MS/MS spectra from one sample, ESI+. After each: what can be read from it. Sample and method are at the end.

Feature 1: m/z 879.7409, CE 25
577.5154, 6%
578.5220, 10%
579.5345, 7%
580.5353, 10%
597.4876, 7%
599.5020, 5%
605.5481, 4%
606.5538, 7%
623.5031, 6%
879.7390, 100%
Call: Ion formula C55H100NaO6+; adduct and structure open. Likely class: Glycerolipids. This scan alone may not settle the call. RT 23.9 min.
Annotated peaks: 879.7390: C55H100NaO6+ (precursor); 623.5031: C39H68NaO4+; 605.5481: C37H74NaO4+; 577.5154: C35H70NaO4+

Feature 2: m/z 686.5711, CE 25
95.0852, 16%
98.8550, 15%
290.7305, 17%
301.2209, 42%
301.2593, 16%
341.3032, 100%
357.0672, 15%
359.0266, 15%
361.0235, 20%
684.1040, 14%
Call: Best ion formula, uncertain: C43H76NO5+. This scan alone may not settle the call. RT 23.9 min.

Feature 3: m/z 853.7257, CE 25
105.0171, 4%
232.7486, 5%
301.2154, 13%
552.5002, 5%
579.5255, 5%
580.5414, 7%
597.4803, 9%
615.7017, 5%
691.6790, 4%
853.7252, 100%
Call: Best ion formula, uncertain: C55H97O6+. RT 23.9 min.

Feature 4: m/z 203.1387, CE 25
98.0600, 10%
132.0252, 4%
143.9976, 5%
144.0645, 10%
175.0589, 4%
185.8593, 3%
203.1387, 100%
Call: Ion formula C9H19N2O3+; adduct and structure open. This scan alone may not settle the call. RT 23.9 min.

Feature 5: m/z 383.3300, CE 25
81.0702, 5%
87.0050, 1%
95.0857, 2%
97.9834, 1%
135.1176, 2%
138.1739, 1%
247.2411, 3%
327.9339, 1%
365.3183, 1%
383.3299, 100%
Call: Ion formula C27H43O+; adduct and structure open. RT 23.9 min.

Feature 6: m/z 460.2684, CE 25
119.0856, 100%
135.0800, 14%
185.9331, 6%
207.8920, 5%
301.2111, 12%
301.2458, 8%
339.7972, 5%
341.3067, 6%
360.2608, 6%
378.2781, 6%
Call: Best ion formula, uncertain: C26H38NO6+. This scan alone may not settle the call. RT 23.9 min.
Annotated peaks: 135.0800: C9H11O+; 119.0856: C9H11+

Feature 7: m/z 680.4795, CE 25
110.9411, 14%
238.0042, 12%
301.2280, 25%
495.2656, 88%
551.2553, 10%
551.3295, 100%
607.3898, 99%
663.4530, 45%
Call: Likely Tris(2,4-di-tert-butylphenyl)phosphate, CC(C)(C)c1ccc(OP(=O)(Oc2ccc(C(C)(C)C)cc2C(C)(C)C)Oc2ccc(C(C)(C)C)cc2C(C)(C)C)c(C(C)(C)C)c1 or a close isomer (C42H63O4P, [M+NH4]+). Likely class: Organic phosphoric acids and derivatives. RT 23.9 min.
Chance of each structure for C42H63O4P [M+NH4]+: Tris(2,4-di-tert-butylphenyl)phosphate, CC(C)(C)c1ccc(OP(=O)(Oc2ccc(C(C)(C)C)cc2C(C)(C)C)Oc2ccc(C(C)(C)C)cc2C(C)(C)C)c(C(C)(C)C)c1 (0.35); tris(3,5-ditert-butylphenyl) phosphate, CC(C)(C)c1cc(OP(=O)(Oc2cc(C(C)(C)C)cc(C(C)(C)C)c2)Oc2cc(C(C)(C)C)cc(C(C)(C)C)c2)cc(C(C)(C)C)c1 (0.04); other (0.61)
Annotated peaks: 663.4530: C42H64O4P+ (loss of NH3); 607.3898: C38H56O4P+ (loss of C4H11N); 551.3295: C34H48O4P+; 495.2656: C30H40O4P+

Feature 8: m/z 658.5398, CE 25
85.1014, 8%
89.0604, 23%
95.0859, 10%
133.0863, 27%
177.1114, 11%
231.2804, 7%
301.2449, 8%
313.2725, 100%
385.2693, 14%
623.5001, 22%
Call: Ion formula C41H72NO5+; adduct and structure open. This scan alone may not settle the call. RT 23.9 min.

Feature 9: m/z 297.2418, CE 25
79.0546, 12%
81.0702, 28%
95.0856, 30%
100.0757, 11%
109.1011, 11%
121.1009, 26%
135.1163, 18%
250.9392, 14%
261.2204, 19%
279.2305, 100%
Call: Ion formula C18H33O3+; adduct and structure open. This scan alone may not settle the call. RT 23.9 min.

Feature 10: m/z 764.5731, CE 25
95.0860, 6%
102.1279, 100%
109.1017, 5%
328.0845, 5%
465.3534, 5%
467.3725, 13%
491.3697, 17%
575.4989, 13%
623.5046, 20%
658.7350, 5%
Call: Small ions: 109.1017 C8H13+, 102.1279 C6H16N+, 95.0860 C7H11+. No formula scored well. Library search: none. RT 23.9 min.

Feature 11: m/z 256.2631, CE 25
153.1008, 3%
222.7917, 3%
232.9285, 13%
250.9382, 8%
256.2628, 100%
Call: Best ion formula, uncertain: C16H34NO+. RT 23.9 min.

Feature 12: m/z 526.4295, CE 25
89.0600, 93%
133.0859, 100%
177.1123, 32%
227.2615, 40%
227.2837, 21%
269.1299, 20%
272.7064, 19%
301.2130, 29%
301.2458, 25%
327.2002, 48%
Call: Best ion formula, uncertain: C27H60NO8+. This spectrum alone may not be enough to confirm it. RT 23.9 min.

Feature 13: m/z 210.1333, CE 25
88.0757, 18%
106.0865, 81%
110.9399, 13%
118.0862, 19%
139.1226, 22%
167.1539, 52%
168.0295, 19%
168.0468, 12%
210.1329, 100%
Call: [M+H]+ of C8H19NO5; best candidate, uncertain: bis-tris, OCCN(CCO)C(CO)(CO)CO. Likely class: Organonitrogen compounds. RT 24.0 min.
Chance of each structure for C8H19NO5 [M+H]+: bis-tris, OCCN(CCO)C(CO)(CO)CO (0.62); other (0.38)
Annotated peaks: 210.1329: C8H20NO5+ (precursor); 118.0862: C5H12NO2+ (loss of C3H8O3); 106.0865: C4H12NO2+; 88.0757: C4H10NO+

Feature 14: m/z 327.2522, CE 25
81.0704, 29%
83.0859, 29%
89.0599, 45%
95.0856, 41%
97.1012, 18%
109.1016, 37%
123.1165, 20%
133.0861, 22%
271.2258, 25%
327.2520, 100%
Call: Best ion formula, uncertain: C19H35O4+. RT 24.0 min.
Annotated peaks: 327.2520: C19H35O4+ (precursor); 123.1165: C9H15+; 109.1016: C8H13+; 97.1012: C7H13+; 95.0856: C7H11+; 83.0859: C6H11+; 81.0704: C6H9+

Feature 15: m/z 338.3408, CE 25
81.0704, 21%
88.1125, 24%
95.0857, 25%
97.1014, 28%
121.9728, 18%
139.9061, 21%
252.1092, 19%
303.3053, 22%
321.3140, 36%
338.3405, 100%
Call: Likely formula C22H43NO ([M+H]+, ion C22H44NO+). RT 24.0 min.
Annotated peaks: 338.3405: C22H44NO+ (precursor); 303.3053: C22H39+ (loss of H2O + NH3); 97.1014: C7H13+; 95.0857: C7H11+; 88.1125: C5H14N+; 81.0704: C6H9+

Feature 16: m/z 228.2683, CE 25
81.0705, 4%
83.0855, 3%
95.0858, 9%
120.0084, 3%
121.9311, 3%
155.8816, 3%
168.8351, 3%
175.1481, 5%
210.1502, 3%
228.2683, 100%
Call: Best ion formula, uncertain: C15H34N+. The spectrum may be mixed. RT 24.0 min.

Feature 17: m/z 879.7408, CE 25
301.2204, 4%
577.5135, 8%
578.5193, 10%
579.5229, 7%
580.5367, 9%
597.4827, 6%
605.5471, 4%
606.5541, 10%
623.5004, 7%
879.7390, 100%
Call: Ion formula C55H100NaO6+; adduct and structure open. This scan alone may not settle the call. RT 24.0 min.

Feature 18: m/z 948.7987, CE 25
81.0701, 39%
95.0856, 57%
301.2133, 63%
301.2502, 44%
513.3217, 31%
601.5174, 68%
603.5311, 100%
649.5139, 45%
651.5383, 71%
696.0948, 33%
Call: Ion formula C61H106NO6+; adduct and structure open. RT 24.0 min.

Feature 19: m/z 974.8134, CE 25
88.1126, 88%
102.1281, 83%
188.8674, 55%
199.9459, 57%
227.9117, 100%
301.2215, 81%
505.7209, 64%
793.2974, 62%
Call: Best ion formula, uncertain: C63H108NO6+. Much of the strong signal is not assigned to this ion. RT 24.0 min.

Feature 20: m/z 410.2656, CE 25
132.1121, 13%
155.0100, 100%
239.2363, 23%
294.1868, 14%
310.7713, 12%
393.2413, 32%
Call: Tentatively CPA(16:0/0:0), CCCCCCCCCCCCCCCC(=O)OCC1COP(=O)(O)O1 or a related isomer (C19H37O6P, [M+NH4]+). This scan alone may not settle the call. RT 24.0 min.
Chance of each structure for C19H37O6P [M+NH4]+: CPA(16:0/0:0), CCCCCCCCCCCCCCCC(=O)OCC1COP(=O)(O)O1 (0.55); other (0.45)
Annotated peaks: 393.2413: C19H38O6P+ (loss of NH3); 239.2363: C16H31O+; 155.0100: C3H8O5P+

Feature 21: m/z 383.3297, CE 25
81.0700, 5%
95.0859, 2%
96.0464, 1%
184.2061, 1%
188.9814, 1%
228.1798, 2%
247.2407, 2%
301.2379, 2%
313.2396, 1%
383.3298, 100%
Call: Ion formula C27H43O+; adduct and structure open. This scan alone may not settle the call. RT 24.0 min.

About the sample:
Acquired on: Thermo Q Exactive Plus Orbitrap
Study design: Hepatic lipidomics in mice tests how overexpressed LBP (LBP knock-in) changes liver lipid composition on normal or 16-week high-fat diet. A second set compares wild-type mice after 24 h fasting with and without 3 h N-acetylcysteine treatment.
Run type: pooled QC
Method: positive mode, reversed phase C18
This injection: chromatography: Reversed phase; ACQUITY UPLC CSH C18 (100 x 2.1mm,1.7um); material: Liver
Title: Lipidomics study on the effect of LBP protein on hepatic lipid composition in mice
